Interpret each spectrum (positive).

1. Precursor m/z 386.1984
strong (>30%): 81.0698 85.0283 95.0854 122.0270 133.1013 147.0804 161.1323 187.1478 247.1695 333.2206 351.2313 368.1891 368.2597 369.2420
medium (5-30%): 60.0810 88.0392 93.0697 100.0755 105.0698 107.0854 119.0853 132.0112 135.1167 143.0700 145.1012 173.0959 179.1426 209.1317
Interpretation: Best ion formula, uncertain: C19H32NO5S+. This scan alone may not settle the call. Elutes at 11.8 min.
Fragment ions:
  m/z 368.1891 C19H30NO4S+
  m/z 247.1695 C16H23O2+
  m/z 209.1317 C16H17+
  m/z 187.1478 C14H19+
  m/z 179.1426 C12H19O+
  m/z 173.0959 C12H13O+
  m/z 161.1323 C12H17+
  m/z 147.0804 C10H11O+
  m/z 145.1012 C11H13+
  m/z 143.0700 C7H11O3+
  m/z 135.1167 C10H15+
  m/z 133.1013 C10H13+
  m/z 132.0112 C4H6NO2S+
  m/z 122.0270 C3H8NO2S+
  m/z 119.0853 C9H11+
  m/z 107.0854 C8H11+
  m/z 105.0698 C8H9+
  m/z 100.0755 C5H10NO+
  m/z 95.0854 C7H11+
  m/z 93.0697 C7H9+
  m/z 88.0392 C3H6NO2+
  m/z 85.0283 C4H5O2+
  m/z 81.0698 C6H9+
  m/z 60.0810 C3H10N+

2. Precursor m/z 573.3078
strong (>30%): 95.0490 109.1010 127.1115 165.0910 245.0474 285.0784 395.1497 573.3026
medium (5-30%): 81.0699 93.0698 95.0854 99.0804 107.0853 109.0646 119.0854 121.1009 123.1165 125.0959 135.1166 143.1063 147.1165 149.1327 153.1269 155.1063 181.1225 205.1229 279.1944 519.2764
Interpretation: Precursor loses 3 H2O to 519.2764. Low-mass fragments fit 165.0910 C10H13O2+, 155.1063 C9H15O2+, 153.1269 C10H17O+, 149.1327 C11H17+, 147.1165 C11H15+, 143.1063 C8H15O2+, 135.1166 C10H15+, 127.1115 C8H15O+, 125.0959 C8H13O+, 123.1165 C9H15+, 121.1009 C9H13+, 119.0854 C9H11+, 109.1010 C8H13+, 109.0646 C7H9O+, 107.0853 C8H11+, 99.0804 C6H11O+, 95.0854 C7H11+, 95.0490 C6H7O+, 93.0698 C7H9+, 81.0699 C6H9+. No formula scored well. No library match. Elutes at 11.8 min.

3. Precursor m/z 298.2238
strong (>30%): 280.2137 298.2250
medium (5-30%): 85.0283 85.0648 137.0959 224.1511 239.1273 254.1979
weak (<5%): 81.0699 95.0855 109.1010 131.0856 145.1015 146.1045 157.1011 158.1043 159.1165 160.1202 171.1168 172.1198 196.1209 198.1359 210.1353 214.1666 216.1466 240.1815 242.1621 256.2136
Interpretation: Precursor loses H2O to 280.2137. Low-mass fragments fit 159.1165 C12H15+, 145.1015 C11H13+, 131.0856 C10H11+, 109.1010 C8H13+, 95.0855 C7H11+, 85.0648 C5H9O+, 85.0283 C4H5O2+, 81.0699 C6H9+. No formula scored well. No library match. Elutes at 11.8 min.

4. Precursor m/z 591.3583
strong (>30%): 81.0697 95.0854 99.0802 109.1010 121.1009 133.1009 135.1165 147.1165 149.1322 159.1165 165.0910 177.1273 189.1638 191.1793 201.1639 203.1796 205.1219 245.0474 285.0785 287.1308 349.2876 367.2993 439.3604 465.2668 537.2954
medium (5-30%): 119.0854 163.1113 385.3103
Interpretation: Low-mass fragments fit 165.0910 C10H13O2+, 163.1113 C11H15O+, 159.1165 C12H15+, 149.1322 C11H17+, 147.1165 C11H15+, 135.1165 C10H15+, 133.1009 C10H13+, 121.1009 C9H13+, 119.0854 C9H11+, 109.1010 C8H13+, 99.0802 C6H11O+, 95.0854 C7H11+, 81.0697 C6H9+. No formula scored well. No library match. Elutes at 11.8 min.

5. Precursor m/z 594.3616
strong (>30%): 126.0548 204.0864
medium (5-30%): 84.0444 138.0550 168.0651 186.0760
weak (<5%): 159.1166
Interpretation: [M+H]+ of C32H51NO9; a weak lead is CC(=O)NC1C(OC2C=C3CC(O)CCC3(C)C3CCC4(C)C(C(C)CCC(=O)O)CCC4C23)OC(CO)C(O)C1O or something close to it. Elutes at 11.8 min.
Fragment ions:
  m/z 204.0864 C8H14NO5+
  m/z 186.0760 C8H12NO4+
  m/z 168.0651 C8H10NO3+
  m/z 138.0550 C7H8NO2+
  m/z 126.0548 C6H8NO2+
  m/z 84.0444 C4H6NO+
Chance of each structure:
  CC(=O)NC1C(OC2C=C3CC(O)CCC3(C)C3CCC4(C)C(C(C)CCC(=O)O)CCC4C23)OC(CO)C(O)C1O as [M+H]+, p=0.18
  CC(=O)NC1C(OC2CCC3(C)C(C2)C(O)C(O)C2C4CCC(C(C)CCC(=O)O)C4(C)CCC23)OC(CO)C(O)C1O as [M+H-H2O]+, p=0.08
  other, p=0.74

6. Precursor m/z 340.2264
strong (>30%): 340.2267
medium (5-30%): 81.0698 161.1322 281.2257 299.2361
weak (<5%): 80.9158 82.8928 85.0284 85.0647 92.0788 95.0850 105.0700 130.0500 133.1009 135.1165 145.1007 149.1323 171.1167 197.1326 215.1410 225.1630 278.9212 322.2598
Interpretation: Best ion formula, uncertain: C22H30NO2+. Elutes at 11.9 min.
Fragment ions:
  m/z 340.2267 precursor
  m/z 281.2257 C21H29+
  m/z 225.1630 C17H21+
  m/z 197.1326 C15H17+
  m/z 171.1167 C13H15+
  m/z 161.1322 C12H17+
  m/z 149.1323 C11H17+
  m/z 145.1007 C11H13+
  m/z 135.1165 C10H15+
  m/z 133.1009 C10H13+
  m/z 105.0700 C8H9+
  m/z 95.0850 C7H11+
  m/z 85.0647 C5H9O+
  m/z 85.0284 C4H5O2+
  m/z 81.0698 C6H9+

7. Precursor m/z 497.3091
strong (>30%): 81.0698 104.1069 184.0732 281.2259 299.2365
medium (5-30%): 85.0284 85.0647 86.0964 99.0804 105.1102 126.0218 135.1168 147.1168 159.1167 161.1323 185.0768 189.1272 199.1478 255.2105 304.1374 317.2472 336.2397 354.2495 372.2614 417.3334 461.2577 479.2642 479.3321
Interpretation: Precursor loses C6H12O6 to 317.2472. Low-mass fragments fit 161.1323 C12H17+, 159.1167 C12H15+, 147.1168 C11H15+, 135.1168 C10H15+, 104.1069 C5H14NO+, 99.0804 C6H11O+, 86.0964 C5H12N+, 85.0647 C5H9O+, 85.0284 C4H5O2+, 81.0698 C6H9+. No formula scored well. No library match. Elutes at 11.9 min.

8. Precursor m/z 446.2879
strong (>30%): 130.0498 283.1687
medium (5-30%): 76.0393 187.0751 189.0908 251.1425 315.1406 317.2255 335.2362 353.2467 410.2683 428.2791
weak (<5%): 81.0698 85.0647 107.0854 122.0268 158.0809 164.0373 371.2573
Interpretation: Best ion formula, uncertain: C24H41NNaO5+. Another ion of the same compound would help confirm this. Elutes at 11.9 min.

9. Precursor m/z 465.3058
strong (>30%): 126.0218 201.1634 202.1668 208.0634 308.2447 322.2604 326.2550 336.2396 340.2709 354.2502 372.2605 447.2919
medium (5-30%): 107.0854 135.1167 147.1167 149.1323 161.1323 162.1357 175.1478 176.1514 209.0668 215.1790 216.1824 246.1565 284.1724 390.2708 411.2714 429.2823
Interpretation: Low-mass fragments fit 161.1323 C12H17+, 149.1323 C11H17+, 147.1167 C11H15+, 135.1167 C10H15+, 107.0854 C8H11+. No formula scored well. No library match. Elutes at 11.9 min.

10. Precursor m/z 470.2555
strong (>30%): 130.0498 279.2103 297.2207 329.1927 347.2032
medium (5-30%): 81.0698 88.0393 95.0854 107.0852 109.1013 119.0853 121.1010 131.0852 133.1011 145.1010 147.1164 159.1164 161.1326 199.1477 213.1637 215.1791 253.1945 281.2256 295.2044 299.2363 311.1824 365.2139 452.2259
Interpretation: Best ion formula, uncertain: C24H40NO6S+. Another ion of the same compound would help confirm this. Elutes at 11.9 min.
Fragment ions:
  m/z 365.2139 C21H33O3S+
  m/z 347.2032 C21H31O2S+
  m/z 329.1927 C21H29OS+
  m/z 311.1824 C21H27S+
  m/z 299.2363 C21H31O+
  m/z 297.2207 C21H29O+
  m/z 295.2044 C21H27O+
  m/z 281.2256 C21H29+
  m/z 279.2103 C21H27+
  m/z 253.1945 C19H25+
  m/z 215.1791 C16H23+
  m/z 213.1637 C16H21+
  m/z 199.1477 C15H19+
  m/z 161.1326 C12H17+
  m/z 159.1164 C12H15+
  m/z 147.1164 C11H15+
  m/z 145.1010 C11H13+
  m/z 133.1011 C10H13+
  m/z 131.0852 C10H11+
  m/z 130.0498 C5H8NO3+
  m/z 121.1010 C9H13+
  m/z 119.0853 C9H11+
  m/z 109.1013 C8H13+
  m/z 107.0852 C8H11+
  m/z 95.0854 C7H11+
  m/z 88.0393 C3H6NO2+
  m/z 81.0698 C6H9+

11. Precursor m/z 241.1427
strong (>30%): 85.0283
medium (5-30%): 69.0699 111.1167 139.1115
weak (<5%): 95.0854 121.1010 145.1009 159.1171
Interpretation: Best ion formula, uncertain: C13H21O4+. Elutes at 11.9 min.
Fragment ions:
  m/z 139.1115 C9H15O+
  m/z 121.1010 C9H13+
  m/z 111.1167 C8H15+
  m/z 85.0283 C4H5O2+
  m/z 69.0699 C5H9+

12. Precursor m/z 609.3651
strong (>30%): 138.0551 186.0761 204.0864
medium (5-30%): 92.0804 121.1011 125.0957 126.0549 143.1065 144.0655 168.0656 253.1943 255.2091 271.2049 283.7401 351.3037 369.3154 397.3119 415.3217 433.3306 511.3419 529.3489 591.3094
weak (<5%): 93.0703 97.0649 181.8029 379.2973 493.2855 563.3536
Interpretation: Low-mass fragments fit 168.0656 C8H10NO3+, 144.0655 C6H10NO3+, 143.1065 C8H15O2+, 138.0551 C7H8NO2+, 126.0549 C6H8NO2+, 125.0957 C8H13O+, 121.1011 C9H13+. No formula scored well. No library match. Elutes at 11.9 min.

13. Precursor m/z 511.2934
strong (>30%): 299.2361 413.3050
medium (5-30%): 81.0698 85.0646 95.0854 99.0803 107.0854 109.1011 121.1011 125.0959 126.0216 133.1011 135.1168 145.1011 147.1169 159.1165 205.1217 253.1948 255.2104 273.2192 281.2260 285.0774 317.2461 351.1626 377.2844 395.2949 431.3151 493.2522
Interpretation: Low-mass fragments fit 159.1165 C12H15+, 147.1169 C11H15+, 145.1011 C11H13+, 135.1168 C10H15+, 133.1011 C10H13+, 125.0959 C8H13O+, 121.1011 C9H13+, 109.1011 C8H13+, 107.0854 C8H11+, 99.0803 C6H11O+, 95.0854 C7H11+, 85.0646 C5H9O+, 81.0698 C6H9+. Candidate ion formulas, none certain: C25H43N4O5S+ 0.09. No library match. Elutes at 11.9 min.

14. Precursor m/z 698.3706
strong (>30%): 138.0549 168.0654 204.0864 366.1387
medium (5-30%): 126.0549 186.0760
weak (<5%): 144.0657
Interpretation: Best ion formula, uncertain: C35H56NO13+. Elutes at 11.9 min.
Fragment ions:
  m/z 366.1387 C14H24NO10+
  m/z 204.0864 C8H14NO5+
  m/z 186.0760 C8H12NO4+
  m/z 168.0654 C8H10NO3+
  m/z 138.0549 C7H8NO2+
  m/z 126.0549 C6H8NO2+

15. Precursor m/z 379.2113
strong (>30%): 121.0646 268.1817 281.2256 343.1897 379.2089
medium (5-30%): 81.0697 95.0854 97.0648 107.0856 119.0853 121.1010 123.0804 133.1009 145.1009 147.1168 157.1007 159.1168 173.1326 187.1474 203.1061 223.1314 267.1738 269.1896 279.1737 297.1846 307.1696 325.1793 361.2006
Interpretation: Likely formula C21H30O6 ([M+H]+, ion C21H31O6+). Elutes at 12.0 min.
Fragment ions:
  m/z 379.2089 precursor
  m/z 361.2006 C21H29O5+
  m/z 343.1897 C21H27O4+
  m/z 325.1793 C21H25O3+
  m/z 307.1696 C21H23O2+
  m/z 297.1846 C20H25O2+
  m/z 279.1737 C20H23O+
  m/z 269.1896 C19H25O+
  m/z 268.1817 C19H24O+•
  m/z 267.1738 C19H23O+
  m/z 203.1061 C13H15O2+
  m/z 187.1474 C14H19+
  m/z 173.1326 C13H17+
  m/z 159.1168 C12H15+
  m/z 157.1007 C12H13+
  m/z 147.1168 C11H15+
  m/z 145.1009 C11H13+
  m/z 133.1009 C10H13+
  m/z 123.0804 C8H11O+
  m/z 121.1010 C9H13+
  m/z 121.0646 C8H9O+
  m/z 119.0853 C9H11+
  m/z 107.0856 C8H11+
  m/z 97.0648 C6H9O+
  m/z 95.0854 C7H11+
  m/z 81.0697 C6H9+
Chance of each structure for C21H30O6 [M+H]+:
  CC12CCC(=O)C=C1CCC1C2C(O)CC2(C)C1CCC2(O)C(=O)C(O)O, p=0.23
  CC12CCC(=O)C=C1CCC1C2C(O)CC23COC(O)(CO)C2(O)CCC13, p=0.08
  18-hydroxycortisol, CC12CCC(=O)C=C1CCC1C2C(O)CC2(CO)C1CCC2(O)C(=O)CO, p=0.05
  CC12CCC(=O)C=C1CCC1C2C(O)(O)CC2(C)C1CCC2(O)C(=O)CO, p=0.04
  CC12CCC(=O)C=C1CCC1C2C(O)CC2(C)C(O)(C(=O)CO)CCC12O, p=0.03
  other, p=0.57

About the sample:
Source: Homo sapiens
Preparation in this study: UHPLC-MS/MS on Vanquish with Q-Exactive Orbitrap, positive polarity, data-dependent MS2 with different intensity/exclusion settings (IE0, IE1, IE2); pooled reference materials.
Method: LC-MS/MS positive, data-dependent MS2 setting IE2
Material: meconium
Project: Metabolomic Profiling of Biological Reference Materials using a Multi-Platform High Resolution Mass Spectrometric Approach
